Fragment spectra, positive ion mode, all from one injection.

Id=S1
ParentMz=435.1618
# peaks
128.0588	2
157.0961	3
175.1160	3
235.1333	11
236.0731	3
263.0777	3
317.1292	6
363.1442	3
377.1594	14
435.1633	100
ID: Best ion formula, uncertain: C20H28NaO9+. This scan alone may not settle the call. Eluted at 4.1 min.

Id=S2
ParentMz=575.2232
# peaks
261.1100	42 (C13H18NaO4+)
262.1108	8
327.0970	1
337.0114	2
337.1040	100 (C18H18NaO5+)
338.1091	24
339.1079	6 (C16H19O8+)
340.1127	2
365.1334	10 (C20H22NaO5+)
459.1708	1
ID: Best ion formula, uncertain: C31H36NaO9+. Confidence 0.60. Eluted at 3.8 min.

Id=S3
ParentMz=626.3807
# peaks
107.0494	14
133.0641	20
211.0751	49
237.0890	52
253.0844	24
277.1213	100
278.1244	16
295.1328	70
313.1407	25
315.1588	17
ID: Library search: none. Formula candidates: C33H57NO8P+ 0.58. Top candidate: [M+H]+ of C33H56NO8P. Under C33H57NO8P+: fragments: 315.1588 C19H23O4+, 313.1407 C12H26O7P+, 295.1328 C19H19O3+, 277.1213 C19H17O2+, 237.0890 C9H18O5P+, 211.0751 C14H11O2+, 133.0641 C9H9O+, 107.0494 C7H7O+. Eluted at 3.5 min.

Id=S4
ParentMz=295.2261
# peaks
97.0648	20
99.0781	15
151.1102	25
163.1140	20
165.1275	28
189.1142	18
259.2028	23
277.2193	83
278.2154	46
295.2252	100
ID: The ion is C18H31O3+. Eluted at 4.0 min.

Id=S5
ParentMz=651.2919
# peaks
334.1313	8
335.1208	13
336.1235	4
337.1039	100 (C18H18NaO5+)
337.1406	99 (C19H22NaO4+)
338.1041	21
338.1435	21
355.1503	11 (C19H24NaO5+)
491.2098	14
491.7099	7
ID: Best ion formula, uncertain: C38H44NaO8+. Confidence 0.73. Eluted at 3.7 min.

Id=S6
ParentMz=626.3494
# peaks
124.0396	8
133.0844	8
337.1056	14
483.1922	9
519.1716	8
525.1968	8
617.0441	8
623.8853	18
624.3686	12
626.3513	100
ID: Best ion formula, uncertain: C30H53NNaO11+. Another ion of the same compound would help confirm this. Eluted at 3.5 min.

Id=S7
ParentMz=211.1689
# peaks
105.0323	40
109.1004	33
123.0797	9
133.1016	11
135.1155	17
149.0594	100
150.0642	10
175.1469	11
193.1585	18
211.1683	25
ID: The ion is C13H23O2+. This scan alone may not settle the call. Eluted at 3.5 min.

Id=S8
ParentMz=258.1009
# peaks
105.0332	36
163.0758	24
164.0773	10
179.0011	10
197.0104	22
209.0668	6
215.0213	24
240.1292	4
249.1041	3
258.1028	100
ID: Probably not a sample metabolite as such: calcium adduct ion, CaC10H20NO4+. Confidence 0.52. Eluted at 3.9 min.

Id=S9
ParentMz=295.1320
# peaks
165.0710	16
166.0725	11
199.0788	10
209.0948	21 (C15H13O+ (loss of C4H6O2))
211.0747	23 (C14H11O2+ (loss of C5H8O))
218.0733	10
219.0813	18 (C16H11O+ (loss of C3H8O2))
237.0898	99 (C16H13O2+ (loss of C3H6O))
238.0934	18
295.1313	100 (C19H19O3+ (precursor))
ID: Likely formula C19H18O3 ([M+H]+, ion C19H19O3+). Confidence 0.76. Eluted at 3.5 min.
Chance of each structure for C19H18O3 [M+H]+: O=C1C=CCCc2ccc(O)c(c2)-c2cc(ccc2O)CC1 (23%) | O=C1C=CCCCc2ccc(O)c(c2)-c2cc(ccc2O)C1 (12%) | none of these (65%)

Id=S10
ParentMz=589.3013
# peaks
261.1075	34 (C10H17N2O6+)
333.1826	17
346.1931	23 (C24H26O2+•)
348.2081	24
406.2129	23 (C24H28N3O3+ (loss of C9H13NO3))
421.2390	15
464.2181	68 (C26H30N3O5+ (loss of C7H11NO))
465.2229	93 (C26H31N3O5+•)
466.2303	34 (C26H32N3O5+ (loss of C7H9NO))
589.3040	100 (C33H41N4O6+ (precursor))
ID: Best ion formula, uncertain: C33H41N4O6+. Class: Tetrapyrroles and derivatives. Confidence 0.59. Eluted at 3.9 min.
Chance of each structure for C33H40N4O6 [M+H]+: C=CC1=C(C)C(CC2=NC(=Cc3[nH]c(CC4NC(=O)C(C)=C4CC)c(C)c3CCC(=O)O)C(CCC(=O)O)=C2C)NC1=O (30%) | CCC1=C(C)C(C=c2[nH]c(=Cc3[nH]c(CC4NC(=O)C(C)=C4CC)c(C)c3CCC(=O)O)c(CCC(=O)O)c2C)=NC1=O (4%) | CCC1=C(C)C(=O)N=C1C=c1[nH]c(=Cc2[nH]c(CC3NC(=O)C(CC)=C3C)c(C)c2CCC(=O)O)c(CCC(=O)O)c1C (3%) | none of these (63%)

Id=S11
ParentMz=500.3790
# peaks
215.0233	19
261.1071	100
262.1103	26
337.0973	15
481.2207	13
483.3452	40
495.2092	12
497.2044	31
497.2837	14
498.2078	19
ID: Best ion formula, uncertain: C24H54NO9+. This scan alone may not settle the call. Much of the strong signal is not assigned to this ion. Eluted at 4.3 min.

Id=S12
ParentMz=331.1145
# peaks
105.0338	4 (C7H5O+)
121.1074	3
149.0598	41 (C9H9O2+ (loss of C7H11NaO4))
150.0637	6
183.0405	4 (C10H8NaO2+ (loss of C6H12O4))
183.0769	5 (C11H12NaO+ (loss of C5H8O5))
246.0629	3
259.0760	5
272.0821	7
331.1151	100 (C16H20NaO6+ (precursor))
ID: Best ion formula, uncertain: C16H20NaO6+. Confidence 0.82. Eluted at 4.1 min.

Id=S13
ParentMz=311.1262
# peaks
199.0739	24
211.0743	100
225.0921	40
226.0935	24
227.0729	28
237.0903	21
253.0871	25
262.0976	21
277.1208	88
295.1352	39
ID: Best ion formula, uncertain: C19H19O4+. This scan alone may not settle the call. Eluted at 3.6 min.

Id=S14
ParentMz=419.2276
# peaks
99.0431	16 (C5H7O2+)
103.0390	44 (C4H7O3+)
127.0387	100 (C6H7O3+)
128.0405	8
145.0506	17
149.0604	11 (C9H9O2+)
187.0568	14
193.0507	7
233.0734	11
271.0820	10
ID: Best ion formula, uncertain: C20H35O9+. Confidence 0.59. Eluted at 3.8 min.
Chance of each structure for C20H36O10 [M+H-H2O]+: CCCCCC(CC)OC1OC(COC(=O)CC(C)(O)CC(=O)O)C(O)C(O)C1O (30%) | none of these (70%)

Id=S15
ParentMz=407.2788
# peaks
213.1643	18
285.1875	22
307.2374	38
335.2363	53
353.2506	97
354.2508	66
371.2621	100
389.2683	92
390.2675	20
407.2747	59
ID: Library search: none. No confident formula. Losses from the precursor: H2O to 389.2683. Eluted at 4.2 min.

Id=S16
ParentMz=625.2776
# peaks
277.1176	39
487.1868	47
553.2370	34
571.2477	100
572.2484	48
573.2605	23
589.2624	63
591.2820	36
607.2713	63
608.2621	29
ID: Best ion formula, uncertain: C38H41O8+. This scan alone may not settle the call. Eluted at 4.2 min.

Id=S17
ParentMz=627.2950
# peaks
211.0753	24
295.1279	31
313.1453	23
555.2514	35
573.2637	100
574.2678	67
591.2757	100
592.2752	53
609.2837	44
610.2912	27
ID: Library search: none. No confident formula. Losses from the precursor: H2O to 609.2837, 2 H2O to 591.2757, 3 H2O to 573.2637. Eluted at 3.9 min.

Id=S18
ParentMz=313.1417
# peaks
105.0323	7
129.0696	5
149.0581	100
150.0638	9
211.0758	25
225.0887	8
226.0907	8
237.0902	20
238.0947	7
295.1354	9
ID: The ion is C19H21O4+. This scan alone may not settle the call. Much of the strong signal is not assigned to this ion. Eluted at 3.4 min.

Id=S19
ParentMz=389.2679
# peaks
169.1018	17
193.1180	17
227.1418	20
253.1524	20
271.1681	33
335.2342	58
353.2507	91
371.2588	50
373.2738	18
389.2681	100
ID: Likely formula C24H36O4 ([M+H]+, ion C24H37O4+). Eluted at 4.2 min.

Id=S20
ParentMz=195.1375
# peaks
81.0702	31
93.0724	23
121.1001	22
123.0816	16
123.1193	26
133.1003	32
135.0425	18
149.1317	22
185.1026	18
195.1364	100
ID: The ion is C12H19O2+. Eluted at 4.0 min.

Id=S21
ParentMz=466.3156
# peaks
319.2434	9 (C24H31+ (loss of C2H13NO6))
337.2514	16 (C24H33O+ (loss of C2H11NO5))
338.2574	6
412.2842	100 (C26H38NO3+ (loss of 3 H2O))
413.2858	29
430.2953	54 (C26H40NO4+ (loss of 2 H2O))
431.3012	20
448.3081	12
449.3081	7
466.3161	15 (C26H44NO6+ (precursor))
ID: [M+H]+ of C26H43NO6, probably glycocholic acid, CC(CCC(=O)NCC(=O)O)C1CCC2C3C(O)CC4CC(O)CCC4(C)C3CC(O)C12C. Class: Steroids and steroid derivatives. Confidence 0.89. Eluted at 4.1 min.
Chance of each structure for C26H43NO6 [M+H]+: glycocholic acid, CC(CCC(=O)NCC(=O)O)C1CCC2C3C(O)CC4CC(O)CCC4(C)C3CC(O)C12C (89%) | none of these (11%)

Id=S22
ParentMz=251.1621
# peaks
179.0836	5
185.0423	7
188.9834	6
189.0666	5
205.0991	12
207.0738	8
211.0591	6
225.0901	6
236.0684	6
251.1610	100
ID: Best ion formula, uncertain: C13H24NaO3+. This scan alone may not settle the call. Eluted at 3.7 min.

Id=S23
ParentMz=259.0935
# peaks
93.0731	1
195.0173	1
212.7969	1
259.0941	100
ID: Best ion formula, uncertain: C13H16NaO4+. Eluted at 4.1 min.

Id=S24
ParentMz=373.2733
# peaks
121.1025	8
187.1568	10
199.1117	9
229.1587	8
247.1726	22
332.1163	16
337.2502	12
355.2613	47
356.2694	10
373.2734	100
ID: The ion is C24H37O3+. Eluted at 4.1 min.

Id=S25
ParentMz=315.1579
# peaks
107.0492	90 (C7H7O+)
133.0640	57 (C9H9O+ (loss of C10H14O3))
149.0588	100 (C9H9O2+ (loss of C10H14O2))
191.1044	11
211.0750	13 (C14H11O2+ (loss of C5H12O2))
237.0938	10
253.0852	10 (C16H13O3+ (loss of C3H10O))
277.1229	19
295.1342	9
297.1433	7
ID: Likely Platyphyllonol, O=C(CCc1ccc(O)cc1)CC(O)CCc1ccc(O)cc1 or a close isomer (C19H22O4, [M+H]+). Confidence 0.74. Eluted at 3.5 min.
Chance of each structure for C19H22O4 [M+H]+: Platyphyllonol, O=C(CCc1ccc(O)cc1)CC(O)CCc1ccc(O)cc1 (15%) | Oc1ccc(C=CCCC(O)CCc2ccc(O)c(O)c2)cc1 (5%) | none of these (80%)

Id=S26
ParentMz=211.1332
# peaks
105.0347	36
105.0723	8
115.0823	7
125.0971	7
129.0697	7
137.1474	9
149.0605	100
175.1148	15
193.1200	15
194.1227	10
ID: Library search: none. No confident formula. Eluted at 4.3 min.

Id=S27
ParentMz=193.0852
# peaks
115.0518	17
133.0629	41
143.0578	6
151.9517	7
161.0589	100 (C10H9O2+ (loss of CH4O))
162.0666	5
172.0526	10
182.0411	10
191.1120	6
193.0859	60 (C11H13O3+ (precursor))
ID: Best ion formula, uncertain: C11H13O3+. This scan alone may not settle the call. Confidence 0.58. Eluted at 3.7 min.
Chance of each structure for C11H12O3 [M+H]+: Ethyl benzoylacetate, CCOC(=O)CC(=O)c1ccccc1 (21%) | none of these (79%)

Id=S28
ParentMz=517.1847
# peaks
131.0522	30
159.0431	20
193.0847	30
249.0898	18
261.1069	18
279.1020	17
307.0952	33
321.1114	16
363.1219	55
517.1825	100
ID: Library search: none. Formula candidates: C22H33N2O10S+ 0.10. Eluted at 4.3 min.

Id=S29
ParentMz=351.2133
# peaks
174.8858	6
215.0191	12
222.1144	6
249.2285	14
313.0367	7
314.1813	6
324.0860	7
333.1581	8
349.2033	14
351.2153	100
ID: Best ion formula, uncertain: C18H32NaO5+. This scan alone may not settle the call. Eluted at 3.8 min.

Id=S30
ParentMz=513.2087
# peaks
119.0845	4
259.0919	6
261.1087	100 (C13H18NaO4+)
262.1118	15
267.2711	3
275.0877	81 (C13H16NaO5+)
276.0940	15
318.9294	3
402.0822	3
442.1653	3
ID: Likely formula C26H34O9 ([M+Na]+, ion C26H34NaO9+). Confidence 0.86. Eluted at 4.1 min.

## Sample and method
Sample origin: Homo sapiens
MS platform: maXis
Preparation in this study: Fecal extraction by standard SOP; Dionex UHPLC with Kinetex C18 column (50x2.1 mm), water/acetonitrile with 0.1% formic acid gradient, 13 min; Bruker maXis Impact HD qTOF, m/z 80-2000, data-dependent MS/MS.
Run details: material: feces
Project: Danone fermentation study
Keywords: fecal, fermentation, fermented foods
Accession: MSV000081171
